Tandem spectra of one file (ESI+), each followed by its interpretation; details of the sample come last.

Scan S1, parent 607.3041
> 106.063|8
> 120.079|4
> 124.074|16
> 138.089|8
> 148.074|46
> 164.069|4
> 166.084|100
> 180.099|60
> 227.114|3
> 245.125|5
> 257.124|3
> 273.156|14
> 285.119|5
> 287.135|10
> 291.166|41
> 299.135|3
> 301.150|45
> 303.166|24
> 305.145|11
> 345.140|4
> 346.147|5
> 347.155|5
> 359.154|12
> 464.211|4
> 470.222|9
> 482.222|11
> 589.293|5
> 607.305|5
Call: Ion formula probably C33H41N4O7+. The selected precursor is its M+2 isotope peak. Retention 5.6 min.

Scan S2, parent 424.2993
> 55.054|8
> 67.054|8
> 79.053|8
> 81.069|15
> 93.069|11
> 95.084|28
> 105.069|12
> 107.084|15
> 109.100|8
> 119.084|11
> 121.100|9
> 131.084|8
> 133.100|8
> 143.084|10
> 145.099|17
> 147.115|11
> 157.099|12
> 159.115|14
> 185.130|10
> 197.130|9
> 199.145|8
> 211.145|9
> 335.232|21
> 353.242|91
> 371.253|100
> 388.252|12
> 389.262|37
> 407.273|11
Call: Tentative formulas, best first: C21H47NO3PS+ 0.08. Losses from the precursor: NH3 to 407.273, H2O + NH3 to 389.262. Low-mass fragments fit 67.054 C5H7+, 55.054 C4H7+. Retention 5.6 min.

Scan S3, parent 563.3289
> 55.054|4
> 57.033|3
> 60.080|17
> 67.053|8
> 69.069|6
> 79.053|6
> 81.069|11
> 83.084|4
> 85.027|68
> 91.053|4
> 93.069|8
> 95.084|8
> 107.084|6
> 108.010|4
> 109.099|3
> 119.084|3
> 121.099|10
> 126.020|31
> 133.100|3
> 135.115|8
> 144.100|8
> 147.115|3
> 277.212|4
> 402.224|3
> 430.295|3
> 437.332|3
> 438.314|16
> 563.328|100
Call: Low-mass fragments fit 60.080 C3H10N+, 55.054 C4H7+. Retention 5.6 min.

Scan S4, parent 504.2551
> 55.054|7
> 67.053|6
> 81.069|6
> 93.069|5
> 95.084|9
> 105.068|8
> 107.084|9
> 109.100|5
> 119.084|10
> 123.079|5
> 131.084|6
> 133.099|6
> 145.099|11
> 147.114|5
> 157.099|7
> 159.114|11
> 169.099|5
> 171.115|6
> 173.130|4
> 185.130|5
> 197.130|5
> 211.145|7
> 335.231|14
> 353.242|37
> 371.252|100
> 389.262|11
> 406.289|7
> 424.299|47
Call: Losses from the precursor: SO3 to 424.299. Low-mass fragments fit 55.054 C4H7+. Retention 5.7 min.

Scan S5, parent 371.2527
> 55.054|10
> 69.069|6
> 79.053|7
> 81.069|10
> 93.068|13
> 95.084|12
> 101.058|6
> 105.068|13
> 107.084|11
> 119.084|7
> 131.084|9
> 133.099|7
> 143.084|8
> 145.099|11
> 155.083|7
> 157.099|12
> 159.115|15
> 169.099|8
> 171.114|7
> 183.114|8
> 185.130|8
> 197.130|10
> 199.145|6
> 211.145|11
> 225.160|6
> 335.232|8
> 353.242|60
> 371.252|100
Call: Losses from the precursor: H2O to 353.242, 2 H2O to 335.232. Low-mass fragments fit 55.054 C4H7+. Retention 5.8 min.

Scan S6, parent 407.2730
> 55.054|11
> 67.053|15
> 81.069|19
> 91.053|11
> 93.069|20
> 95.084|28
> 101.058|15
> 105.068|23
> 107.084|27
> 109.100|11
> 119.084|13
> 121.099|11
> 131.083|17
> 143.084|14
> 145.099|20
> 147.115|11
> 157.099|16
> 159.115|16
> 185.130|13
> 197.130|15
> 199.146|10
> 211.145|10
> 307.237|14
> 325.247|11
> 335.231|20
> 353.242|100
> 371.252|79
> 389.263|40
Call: Ion formula probably C19H39N2O7+. Another ion of the same compound would help confirm this. Retention 5.8 min.

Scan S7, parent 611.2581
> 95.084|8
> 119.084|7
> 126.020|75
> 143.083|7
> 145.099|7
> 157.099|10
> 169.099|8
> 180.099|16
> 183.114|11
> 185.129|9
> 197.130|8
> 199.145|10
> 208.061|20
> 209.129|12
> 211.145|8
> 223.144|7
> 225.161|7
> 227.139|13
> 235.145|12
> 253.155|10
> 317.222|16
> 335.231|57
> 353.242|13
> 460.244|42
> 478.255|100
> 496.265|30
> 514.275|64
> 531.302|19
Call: Losses from the precursor: SO3 to 531.302. Retention 5.8 min.

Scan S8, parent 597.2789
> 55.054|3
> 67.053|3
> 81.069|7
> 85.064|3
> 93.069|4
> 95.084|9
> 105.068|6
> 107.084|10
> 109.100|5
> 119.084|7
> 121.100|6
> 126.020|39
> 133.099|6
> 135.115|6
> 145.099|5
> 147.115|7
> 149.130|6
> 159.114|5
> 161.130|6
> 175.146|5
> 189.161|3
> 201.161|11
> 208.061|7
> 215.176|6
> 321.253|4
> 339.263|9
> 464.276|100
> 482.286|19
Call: Ion formula probably C26H47N2O9S2+. The selected precursor is its M+2 isotope peak. Retention 5.9 min.

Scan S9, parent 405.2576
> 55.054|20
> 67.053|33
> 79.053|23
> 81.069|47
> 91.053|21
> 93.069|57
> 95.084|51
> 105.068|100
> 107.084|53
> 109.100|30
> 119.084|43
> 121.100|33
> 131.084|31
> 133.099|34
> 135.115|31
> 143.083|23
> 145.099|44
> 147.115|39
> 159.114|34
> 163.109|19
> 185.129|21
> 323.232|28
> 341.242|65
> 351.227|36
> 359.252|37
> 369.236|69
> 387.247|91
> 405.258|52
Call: Losses from the precursor: H2O to 387.247, 2 H2O to 369.236, CH2O2 to 359.252, CH2O2 + H2O to 341.242. Low-mass fragments fit 55.054 C4H7+. Retention 5.9 min.

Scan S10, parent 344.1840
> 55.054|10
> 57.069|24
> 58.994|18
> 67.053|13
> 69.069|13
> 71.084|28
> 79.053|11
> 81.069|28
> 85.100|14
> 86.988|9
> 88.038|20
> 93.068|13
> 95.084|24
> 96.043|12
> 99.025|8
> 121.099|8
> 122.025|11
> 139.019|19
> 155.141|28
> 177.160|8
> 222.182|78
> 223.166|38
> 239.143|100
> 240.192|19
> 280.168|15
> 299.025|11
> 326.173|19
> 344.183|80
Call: Losses from the precursor: H2O to 326.173, CH2O2 + H2O to 280.168. Low-mass fragments fit 57.069 C4H9+, 55.054 C4H7+. Retention 5.9 min.

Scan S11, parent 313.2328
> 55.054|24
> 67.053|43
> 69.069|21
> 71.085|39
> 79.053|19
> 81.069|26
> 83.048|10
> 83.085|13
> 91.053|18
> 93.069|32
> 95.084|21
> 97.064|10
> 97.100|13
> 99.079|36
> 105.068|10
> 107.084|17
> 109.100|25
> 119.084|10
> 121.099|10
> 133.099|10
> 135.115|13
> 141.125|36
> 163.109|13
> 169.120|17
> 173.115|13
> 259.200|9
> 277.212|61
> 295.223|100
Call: Losses from the precursor: H2O to 295.223, 2 H2O to 277.212. Low-mass fragments fit 55.054 C4H7+. Retention 5.9 min.

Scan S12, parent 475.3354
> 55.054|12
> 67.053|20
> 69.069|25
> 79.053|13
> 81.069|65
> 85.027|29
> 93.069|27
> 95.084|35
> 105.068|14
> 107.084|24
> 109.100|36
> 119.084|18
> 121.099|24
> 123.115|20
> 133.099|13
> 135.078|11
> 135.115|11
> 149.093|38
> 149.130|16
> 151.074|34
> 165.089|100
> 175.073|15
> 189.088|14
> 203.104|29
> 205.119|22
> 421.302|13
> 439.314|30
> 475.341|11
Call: Losses from the precursor: 2 H2O to 439.314, 3 H2O to 421.302. Low-mass fragments fit 55.054 C4H7+. Retention 5.9 min.

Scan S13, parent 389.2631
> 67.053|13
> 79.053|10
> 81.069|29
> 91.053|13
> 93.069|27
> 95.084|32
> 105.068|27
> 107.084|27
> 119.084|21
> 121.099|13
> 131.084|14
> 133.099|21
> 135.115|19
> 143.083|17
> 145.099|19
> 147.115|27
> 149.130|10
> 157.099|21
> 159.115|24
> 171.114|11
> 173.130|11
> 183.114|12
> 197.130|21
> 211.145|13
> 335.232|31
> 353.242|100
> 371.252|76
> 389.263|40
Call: Losses from the precursor: H2O to 371.252, 2 H2O to 353.242, 3 H2O to 335.232. Retention 5.9 min.

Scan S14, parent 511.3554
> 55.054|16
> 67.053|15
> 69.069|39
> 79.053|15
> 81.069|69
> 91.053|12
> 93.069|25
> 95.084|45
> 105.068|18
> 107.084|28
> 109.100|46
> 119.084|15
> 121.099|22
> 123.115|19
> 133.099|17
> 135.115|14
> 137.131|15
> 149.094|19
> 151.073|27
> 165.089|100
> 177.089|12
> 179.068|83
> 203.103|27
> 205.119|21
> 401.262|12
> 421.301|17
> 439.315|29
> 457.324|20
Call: Losses from the precursor: 3 H2O to 457.324. Low-mass fragments fit 55.054 C4H7+. Retention 6.0 min.

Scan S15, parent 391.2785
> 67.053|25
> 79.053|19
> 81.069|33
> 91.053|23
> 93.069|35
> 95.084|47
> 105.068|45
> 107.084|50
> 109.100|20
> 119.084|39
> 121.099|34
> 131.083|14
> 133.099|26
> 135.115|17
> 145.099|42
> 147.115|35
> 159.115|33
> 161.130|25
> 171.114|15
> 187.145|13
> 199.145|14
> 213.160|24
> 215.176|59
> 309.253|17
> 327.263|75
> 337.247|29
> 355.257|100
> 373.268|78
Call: Losses from the precursor: H2O to 373.268, 2 H2O to 355.257, 3 H2O to 337.247, CH2O2 + H2O to 327.263. Retention 6.0 min.

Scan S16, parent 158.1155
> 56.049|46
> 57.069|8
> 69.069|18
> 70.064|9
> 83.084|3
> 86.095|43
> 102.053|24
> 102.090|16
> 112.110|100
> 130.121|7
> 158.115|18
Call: Losses from the precursor: CH2O2 to 112.110, C4H8 to 102.053. Low-mass fragments fit 57.069 C4H9+, 56.049 C3H6N+. Retention 6.0 min.

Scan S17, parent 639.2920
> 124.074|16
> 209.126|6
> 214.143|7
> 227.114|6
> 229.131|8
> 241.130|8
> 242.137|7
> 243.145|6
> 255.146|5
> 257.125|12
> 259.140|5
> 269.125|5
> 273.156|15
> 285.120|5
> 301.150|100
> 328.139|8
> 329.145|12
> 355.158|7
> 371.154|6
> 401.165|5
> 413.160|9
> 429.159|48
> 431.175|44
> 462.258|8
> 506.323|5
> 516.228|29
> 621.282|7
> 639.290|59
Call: No annotation. Retention 6.0 min.

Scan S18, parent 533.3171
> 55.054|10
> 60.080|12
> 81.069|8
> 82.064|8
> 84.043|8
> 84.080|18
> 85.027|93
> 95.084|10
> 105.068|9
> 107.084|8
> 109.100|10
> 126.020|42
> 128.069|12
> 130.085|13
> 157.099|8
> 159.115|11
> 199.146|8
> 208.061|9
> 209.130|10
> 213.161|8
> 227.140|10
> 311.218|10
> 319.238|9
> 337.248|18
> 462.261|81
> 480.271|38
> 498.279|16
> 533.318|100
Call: Losses from the precursor: H2O + NH3 to 498.279. Low-mass fragments fit 60.080 C3H10N+, 55.054 C4H7+. Retention 6.1 min.

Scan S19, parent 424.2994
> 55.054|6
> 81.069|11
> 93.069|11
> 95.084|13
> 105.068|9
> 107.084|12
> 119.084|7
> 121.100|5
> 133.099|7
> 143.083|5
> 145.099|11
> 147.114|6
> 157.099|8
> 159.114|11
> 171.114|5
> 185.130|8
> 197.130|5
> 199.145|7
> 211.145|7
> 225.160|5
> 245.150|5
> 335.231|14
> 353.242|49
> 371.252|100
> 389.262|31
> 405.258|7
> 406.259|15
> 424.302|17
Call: Losses from the precursor: H2O + NH3 to 389.262. Low-mass fragments fit 55.054 C4H7+. Retention 6.1 min.

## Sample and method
Species: Mus musculus
Acquired on: Q Exactive
Title: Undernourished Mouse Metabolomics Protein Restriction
